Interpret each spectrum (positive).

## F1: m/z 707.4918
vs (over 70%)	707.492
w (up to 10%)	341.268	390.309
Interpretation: Ion formula probably C46H69NaO2P+. This scan alone may not settle the call. RT = 390 s

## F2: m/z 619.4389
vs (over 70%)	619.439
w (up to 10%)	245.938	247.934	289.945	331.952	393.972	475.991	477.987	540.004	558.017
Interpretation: Ion formula probably C31H64NaO10+. Another ion of the same compound would help confirm this. RT = 392 s

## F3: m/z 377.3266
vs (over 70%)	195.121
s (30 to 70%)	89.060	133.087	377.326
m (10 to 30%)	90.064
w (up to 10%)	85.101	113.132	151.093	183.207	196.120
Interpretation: Ion formula probably C21H45O5+. This scan alone may not settle the call. RT = 396 s

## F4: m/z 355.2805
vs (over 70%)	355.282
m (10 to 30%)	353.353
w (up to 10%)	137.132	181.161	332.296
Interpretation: Ion formula probably C19H40NaO4+. Another ion of the same compound would help confirm this. RT = 397 s

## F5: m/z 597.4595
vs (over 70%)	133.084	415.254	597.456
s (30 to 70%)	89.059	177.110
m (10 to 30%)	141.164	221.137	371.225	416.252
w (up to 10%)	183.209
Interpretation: The ion is C31H65O10+. This scan alone may not settle the call. RT = 398 s

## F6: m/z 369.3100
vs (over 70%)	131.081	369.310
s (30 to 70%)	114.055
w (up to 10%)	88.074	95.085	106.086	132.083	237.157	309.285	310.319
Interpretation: Ion formula probably C21H41N2O3+. This scan alone may not settle the call. Estimated probability 0.87. RT = 400 s.
Structure candidates for C21H40N2O3 [M+H]+, most likely first: N-[3-(oxaldehydoylamino)propyl]hexadecanamide, CCCCCCCCCCCCCCCC(=O)NCCCNC(=O)C=O: 0.15; none of these: 0.85
Peak formulas, by exact mass: 369.310: C21H41N2O3+ precursor; 131.081: C5H11N2O2+; 114.055: C5H8NO2+; 106.086: C4H12NO2+

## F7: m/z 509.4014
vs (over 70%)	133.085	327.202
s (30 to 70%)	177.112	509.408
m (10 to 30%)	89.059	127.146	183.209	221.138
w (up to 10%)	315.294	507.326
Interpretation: Low-mass fragments fit 89.059 C4H9O2+. Commonly read as 89.059 (polyethylene glycol unit), though other structures fit. No confident formula. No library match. RT = 400 s

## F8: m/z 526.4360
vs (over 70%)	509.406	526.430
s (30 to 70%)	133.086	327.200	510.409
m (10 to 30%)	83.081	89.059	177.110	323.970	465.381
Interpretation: Low-mass fragments fit 133.086 C6H13O3+, 89.059 C4H9O2+. Commonly read as 133.086 (polyethylene glycol unit), 89.059 (polyethylene glycol unit), though other structures fit. No confident formula. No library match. RT = 400 s

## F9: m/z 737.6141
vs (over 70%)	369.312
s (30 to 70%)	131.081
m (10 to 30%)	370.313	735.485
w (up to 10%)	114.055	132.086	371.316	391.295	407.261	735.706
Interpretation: Ion formula probably C42H81N4O6+. Estimated probability 0.87. RT = 402 s.
Peak formulas, by exact mass: 369.312: C21H41N2O3+; 131.081: C5H11N2O2+; 114.055: C5H8NO2+

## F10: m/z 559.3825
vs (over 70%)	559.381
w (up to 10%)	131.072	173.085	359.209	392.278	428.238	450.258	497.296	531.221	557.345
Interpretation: Ion formula probably C28H56NaO9+. This scan alone may not settle the call. RT = 405 s

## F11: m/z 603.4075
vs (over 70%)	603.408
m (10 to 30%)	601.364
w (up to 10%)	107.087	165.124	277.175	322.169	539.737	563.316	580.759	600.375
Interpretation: Ion formula probably C30H60NaO10+. Another ion of the same compound would help confirm this. RT = 405 s

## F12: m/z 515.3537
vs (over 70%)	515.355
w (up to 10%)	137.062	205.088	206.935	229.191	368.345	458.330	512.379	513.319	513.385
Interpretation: Ion formula probably C26H52NaO8+. This scan alone may not settle the call. RT = 407 s

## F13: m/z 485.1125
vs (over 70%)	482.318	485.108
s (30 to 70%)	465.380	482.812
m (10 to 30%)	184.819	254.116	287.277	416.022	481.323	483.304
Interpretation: Ion formula probably C23H21F3N2NaO3S+. Another ion of the same compound would help confirm this. Some main peaks are unassigned, so the spectrum may be mixed. RT = 409 s

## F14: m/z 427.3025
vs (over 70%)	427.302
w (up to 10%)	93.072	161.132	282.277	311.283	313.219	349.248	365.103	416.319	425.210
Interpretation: Ion formula probably C22H44NaO6+. Another ion of the same compound would help confirm this. RT = 409 s

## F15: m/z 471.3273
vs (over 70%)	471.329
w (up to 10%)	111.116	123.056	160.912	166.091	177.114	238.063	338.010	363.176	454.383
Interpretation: Ion formula probably C24H48NaO7+. Another ion of the same compound would help confirm this. RT = 410 s

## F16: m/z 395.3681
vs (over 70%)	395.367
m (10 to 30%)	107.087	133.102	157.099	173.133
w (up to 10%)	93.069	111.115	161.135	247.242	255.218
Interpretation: Ion formula probably C29H47+. This scan alone may not settle the call. RT = 412 s

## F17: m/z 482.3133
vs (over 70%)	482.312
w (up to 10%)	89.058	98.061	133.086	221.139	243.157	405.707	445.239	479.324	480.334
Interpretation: Low-mass fragments fit 133.086 C6H13O3+. Commonly read as 133.086 (polyethylene glycol unit), though other structures fit. No confident formula. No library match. RT = 415 s

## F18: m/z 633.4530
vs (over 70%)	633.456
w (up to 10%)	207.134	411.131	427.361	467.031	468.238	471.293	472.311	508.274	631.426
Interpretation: Ion formula probably C32H66NaO10+. Another ion of the same compound would help confirm this. RT = 417 s

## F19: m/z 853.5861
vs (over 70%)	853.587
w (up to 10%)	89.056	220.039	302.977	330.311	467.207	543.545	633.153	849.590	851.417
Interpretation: Ion formula probably C42H86NaO15+. Another ion of the same compound would help confirm this. RT = 417 s

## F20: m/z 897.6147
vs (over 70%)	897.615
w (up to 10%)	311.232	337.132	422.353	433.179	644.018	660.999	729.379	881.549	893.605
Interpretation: Ion formula probably C44H90NaO16+. Another ion of the same compound would help confirm this. RT = 418 s

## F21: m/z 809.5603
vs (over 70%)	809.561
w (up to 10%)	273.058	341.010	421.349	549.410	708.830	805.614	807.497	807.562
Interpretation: Ion formula probably C40H82NaO14+. Another ion of the same compound would help confirm this. RT = 419 s

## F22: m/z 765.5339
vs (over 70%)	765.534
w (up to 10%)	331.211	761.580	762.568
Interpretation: Ion formula probably C38H78NaO13+. Another ion of the same compound would help confirm this. RT = 420 s

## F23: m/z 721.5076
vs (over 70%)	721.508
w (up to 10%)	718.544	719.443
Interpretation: Ion formula probably C36H74NaO12+. Another ion of the same compound would help confirm this. RT = 421 s

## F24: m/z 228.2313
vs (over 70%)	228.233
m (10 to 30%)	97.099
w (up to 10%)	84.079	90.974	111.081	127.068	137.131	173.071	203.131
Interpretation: Ion formula probably C14H30NO+. This scan alone may not settle the call. RT = 421 s

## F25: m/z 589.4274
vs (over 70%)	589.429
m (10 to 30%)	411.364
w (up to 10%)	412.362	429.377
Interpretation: Ion formula probably C30H62NaO9+. Another ion of the same compound would help confirm this. RT = 423 s

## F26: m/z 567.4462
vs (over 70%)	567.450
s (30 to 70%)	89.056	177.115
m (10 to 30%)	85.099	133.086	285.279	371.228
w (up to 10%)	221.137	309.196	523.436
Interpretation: Low-mass fragments fit 133.086 C6H13O3+. Commonly read as 133.086 (polyethylene glycol unit), though other structures fit. No confident formula. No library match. RT = 424 s

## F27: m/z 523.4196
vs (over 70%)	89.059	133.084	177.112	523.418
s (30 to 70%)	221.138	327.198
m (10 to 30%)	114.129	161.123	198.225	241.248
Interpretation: Likely formula C28H58O8 ([M+H]+, ion C28H59O8+). RT = 427 s

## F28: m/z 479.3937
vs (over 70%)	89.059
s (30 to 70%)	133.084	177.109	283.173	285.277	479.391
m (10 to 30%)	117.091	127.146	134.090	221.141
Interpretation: Likely formula C26H54O7 ([M+H]+, ion C26H55O7+). RT = 428 s

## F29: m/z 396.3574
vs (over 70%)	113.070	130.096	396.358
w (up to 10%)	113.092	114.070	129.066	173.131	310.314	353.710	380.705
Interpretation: Ion formula probably C23H46N3O2+. This scan alone may not settle the call. Estimated probability 0.79. RT = 429 s.
Peak formulas, by exact mass: 396.358: C23H46N3O2+ precursor; 173.131: C13H17+; 130.096: C5H12N3O+; 129.066: C5H9N2O2+; 113.070: C5H9N2O+

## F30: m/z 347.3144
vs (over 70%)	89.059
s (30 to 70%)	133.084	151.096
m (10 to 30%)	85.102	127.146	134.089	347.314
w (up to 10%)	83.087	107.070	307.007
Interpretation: Likely formula C20H42O4 ([M+H]+, ion C20H43O4+). This scan alone may not settle the call. Estimated probability 0.78. RT = 432 s.
Structure candidates for C20H42O4 [M+H]+, most likely first: 2-[2-(2-tetradecoxyethoxy)ethoxy]ethanol, CCCCCCCCCCCCCCOCCOCCOCCO: 0.35; 1-[2-[2-(2-hexoxyethoxy)ethoxy]ethoxy]octane, CCCCCCCCOCCOCCOCCOCCCCCC: 0.03; none of these: 0.62
Peak formulas, by exact mass: 347.314: C20H43O4+ precursor; 151.096: C6H15O4+; 107.070: C4H11O3+

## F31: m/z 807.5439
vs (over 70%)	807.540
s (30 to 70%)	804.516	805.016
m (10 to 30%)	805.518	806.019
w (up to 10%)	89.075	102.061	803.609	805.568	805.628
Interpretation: Ion formula probably C40H80NaO14+. Another ion of the same compound would help confirm this. RT = 436 s

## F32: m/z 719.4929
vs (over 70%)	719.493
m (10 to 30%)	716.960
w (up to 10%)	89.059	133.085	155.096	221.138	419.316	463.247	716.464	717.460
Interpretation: Ion formula probably C36H72NaO12+. This scan alone may not settle the call. RT = 439 s

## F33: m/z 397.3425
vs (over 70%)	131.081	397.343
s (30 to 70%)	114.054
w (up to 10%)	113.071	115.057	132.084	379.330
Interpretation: Likely formula C23H44N2O3 ([M+H]+, ion C23H45N2O3+). Estimated probability 0.79. RT = 439 s.
Structure candidates for C23H44N2O3 [M+H]+, most likely first: CCCCCCCCCCCCCCCCCC(=O)NCCN1CCOC1=O (in silico): 0.16; none of these: 0.84
Peak formulas, by exact mass: 397.343: C23H45N2O3+ precursor; 131.081: C5H11N2O2+; 114.054: C5H8NO2+

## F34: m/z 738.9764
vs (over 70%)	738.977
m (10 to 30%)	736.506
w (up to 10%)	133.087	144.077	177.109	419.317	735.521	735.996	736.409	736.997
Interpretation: Low-mass fragments fit 144.077 C5H10N3O2+. No confident formula. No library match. RT = 440 s
